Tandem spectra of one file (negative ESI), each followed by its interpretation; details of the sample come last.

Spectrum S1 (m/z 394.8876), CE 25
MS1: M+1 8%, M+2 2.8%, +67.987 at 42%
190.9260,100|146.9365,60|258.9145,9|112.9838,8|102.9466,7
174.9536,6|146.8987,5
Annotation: Reads as inorganic or metal-containing ion. Retention time: 15.1 min.

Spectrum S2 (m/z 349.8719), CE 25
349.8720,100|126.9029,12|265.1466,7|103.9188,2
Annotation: Reads as inorganic or metal-containing ion. Retention time: 15.1 min.

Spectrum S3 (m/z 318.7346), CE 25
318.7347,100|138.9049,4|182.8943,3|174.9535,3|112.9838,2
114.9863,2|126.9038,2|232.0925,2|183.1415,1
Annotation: Reads as inorganic or metal-containing ion. Retention time: 15.1 min.

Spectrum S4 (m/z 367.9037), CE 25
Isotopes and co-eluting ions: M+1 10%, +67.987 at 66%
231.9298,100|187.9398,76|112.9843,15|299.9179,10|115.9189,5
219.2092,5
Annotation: Reads as inorganic or metal-containing ion. Retention time: 15.1 min.

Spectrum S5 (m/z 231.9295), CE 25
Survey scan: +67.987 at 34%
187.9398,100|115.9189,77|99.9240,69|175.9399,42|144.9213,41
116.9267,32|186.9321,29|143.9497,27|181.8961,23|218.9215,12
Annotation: Reads as inorganic or metal-containing ion. Retention time: 15.1 min.

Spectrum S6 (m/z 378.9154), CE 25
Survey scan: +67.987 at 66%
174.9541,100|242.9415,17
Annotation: Reads as inorganic or metal-containing ion. Retention time: 15.1 min.

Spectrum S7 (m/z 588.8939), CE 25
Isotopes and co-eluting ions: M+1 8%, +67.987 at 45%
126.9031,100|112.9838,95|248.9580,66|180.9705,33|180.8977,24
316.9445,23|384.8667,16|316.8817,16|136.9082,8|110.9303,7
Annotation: Reads as inorganic or metal-containing ion. Retention time: 15.2 min.

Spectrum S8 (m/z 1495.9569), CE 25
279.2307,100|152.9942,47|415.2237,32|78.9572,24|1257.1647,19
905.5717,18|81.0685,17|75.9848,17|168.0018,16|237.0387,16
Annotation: Likely formula C85H142O17P2 ([M-H]-, ion C85H141O17P2-). Likely class: Glycerophospholipids. This scan alone may not settle the call. Retention time: 15.2 min.
Annotated peaks: 279.2307 = C18H31O2- | 237.0387 = C11H9O6- | 152.9942 = C3H6O5P-

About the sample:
Organism: Mus musculus
Acquired on: Thermo Q Exactive Plus Orbitrap
Sample: treatment: high-fat diet; time: 16 weeks; material: liver; genotype: LBP overexpression knock-in (LBP KI/KI); method: negative mode, reversed phase C18; chromatography: Reversed phase; ACQUITY UPLC CSH C18 (100 x 2.1mm,1.7um)
Project: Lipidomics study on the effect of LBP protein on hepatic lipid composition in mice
